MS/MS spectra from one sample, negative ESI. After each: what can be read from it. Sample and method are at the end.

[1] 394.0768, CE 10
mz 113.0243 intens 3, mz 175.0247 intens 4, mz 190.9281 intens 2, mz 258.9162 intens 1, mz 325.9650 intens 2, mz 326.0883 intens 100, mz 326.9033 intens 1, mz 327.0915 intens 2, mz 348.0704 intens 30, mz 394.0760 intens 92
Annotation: Precursor loses CH2O2 to 348.0704. Tentative formulas, best first: C17H16NO10- (score 0.37, explains 76%). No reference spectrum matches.

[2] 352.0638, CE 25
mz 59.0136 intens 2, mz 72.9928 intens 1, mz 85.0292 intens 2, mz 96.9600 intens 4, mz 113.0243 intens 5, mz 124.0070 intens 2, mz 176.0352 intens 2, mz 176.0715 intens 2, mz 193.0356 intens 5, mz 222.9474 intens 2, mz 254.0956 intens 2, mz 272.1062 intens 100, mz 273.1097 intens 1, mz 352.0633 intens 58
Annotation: Precursor loses SO3 to 272.1062. Fragments with one fitting formula: 113.0243 C5H5O3-. Tentative formulas, best first: C11H18N3O6S2- (score 0.15, explains 100%). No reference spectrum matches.

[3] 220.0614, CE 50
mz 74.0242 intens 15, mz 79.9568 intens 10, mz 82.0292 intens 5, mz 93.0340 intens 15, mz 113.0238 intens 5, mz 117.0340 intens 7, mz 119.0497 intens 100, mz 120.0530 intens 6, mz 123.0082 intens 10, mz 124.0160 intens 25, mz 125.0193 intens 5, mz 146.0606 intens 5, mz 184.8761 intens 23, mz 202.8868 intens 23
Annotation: Likely formula C11H11NO4 ([M-H]-, ion C11H10NO4-). Confidence 0.80.
Possible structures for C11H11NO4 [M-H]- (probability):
- 2-[[(E)-3-(4-hydroxyphenyl)prop-2-enoyl]amino]acetic acid, O=C(O)CNC(=O)C=Cc1ccc(O)cc1 0.15
- none of these 0.85
Fragment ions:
- 74.0242 C2H4NO2-
- 82.0292 C4H4NO-
- 93.0340 C6H5O-
- 113.0238 C5H5O3-
- 117.0340 C8H5O-
- 119.0497 C8H7O-
- 124.0160 C6H4O3-•
- 146.0606 C9H8NO- (C2H2O3 lost)

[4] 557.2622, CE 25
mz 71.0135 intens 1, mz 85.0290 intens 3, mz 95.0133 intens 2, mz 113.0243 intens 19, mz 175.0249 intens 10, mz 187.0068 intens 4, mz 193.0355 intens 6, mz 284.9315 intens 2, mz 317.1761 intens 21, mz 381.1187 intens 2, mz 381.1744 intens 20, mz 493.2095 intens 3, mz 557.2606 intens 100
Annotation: Best ion formula, uncertain: C27H41O12-. Confidence 0.68.
Fragment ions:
- 71.0135 C3H3O2-
- 85.0290 C4H5O2-
- 95.0133 C5H3O2-
- 113.0243 C5H5O3-
- 175.0249 C6H7O6-
- 193.0355 C6H9O7-
- 317.1761 C19H25O4-
- 381.1187 C18H21O9-
- 381.1744 C16H29O10-
- 493.2095 C25H33O10- (C2H8O2 lost)
- 557.2606 C27H41O12- (precursor)

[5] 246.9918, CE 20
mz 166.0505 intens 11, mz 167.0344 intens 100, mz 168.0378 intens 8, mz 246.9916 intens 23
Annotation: [M-H]- of C8H8O7S; probably vanillic acid sulfateacid lactone, COc1cc(C(=O)O)ccc1OS(=O)(=O)O or a near isomer. Confidence 0.75.
Possible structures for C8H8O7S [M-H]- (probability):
- vanillic acid sulfateacid lactone, COc1cc(C(=O)O)ccc1OS(=O)(=O)O 0.44
- 4-methoxy-3-(sulfooxy)benzoic acid, COc1ccc(C(=O)O)cc1OS(=O)(=O)O 0.10
- none of these 0.46
Fragment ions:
- 167.0344 C8H7O4- (SO3 lost)
- 246.9916 C8H7O7S- (precursor)

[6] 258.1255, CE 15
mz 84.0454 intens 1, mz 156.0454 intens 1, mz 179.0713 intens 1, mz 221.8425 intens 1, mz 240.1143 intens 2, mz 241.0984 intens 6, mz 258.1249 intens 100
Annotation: Best ion formula, uncertain: C14H16N3O2-. Confidence 0.90.
Fragment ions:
- 84.0454 C4H6NO-
- 156.0454 C10H6NO-
- 179.0713 C8H9N3O2-•
- 240.1143 C14H14N3O- (H2O lost)
- 241.0984 C14H13N2O2- (NH3 lost)
- 258.1249 C14H16N3O2- (precursor)

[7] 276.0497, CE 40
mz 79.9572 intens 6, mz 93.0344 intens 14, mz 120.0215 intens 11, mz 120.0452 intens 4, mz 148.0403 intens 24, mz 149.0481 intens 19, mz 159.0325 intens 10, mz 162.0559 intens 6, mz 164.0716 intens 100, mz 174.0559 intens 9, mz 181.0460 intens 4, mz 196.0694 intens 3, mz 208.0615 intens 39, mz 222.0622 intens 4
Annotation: Likely formula C11H10F3NO4 ([M-H]-, ion C11H9F3NO4-). Much of the strong signal is not assigned to this ion.

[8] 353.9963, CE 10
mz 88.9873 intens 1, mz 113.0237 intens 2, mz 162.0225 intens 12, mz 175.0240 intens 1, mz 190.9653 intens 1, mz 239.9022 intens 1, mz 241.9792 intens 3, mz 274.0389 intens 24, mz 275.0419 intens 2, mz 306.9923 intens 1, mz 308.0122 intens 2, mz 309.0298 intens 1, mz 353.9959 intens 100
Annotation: Precursor loses SO3 to 274.0389. Tentative formulas, best first: C10H12NO9S2- (score 0.79, explains 84%). The first would be C10H13NO9S2 as [M-H]-. Under C10H12NO9S2-: peaks explained: 274.0389 C10H12NO6S-, 241.9792 C5H8NO6S2-, 190.9653 C5H3O6S-, 175.0240 C6H7O6-, 162.0225 C5H8NO3S-, 113.0237 C5H5O3-. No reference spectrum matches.

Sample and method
Species named by the depositors: Homo sapiens
Title: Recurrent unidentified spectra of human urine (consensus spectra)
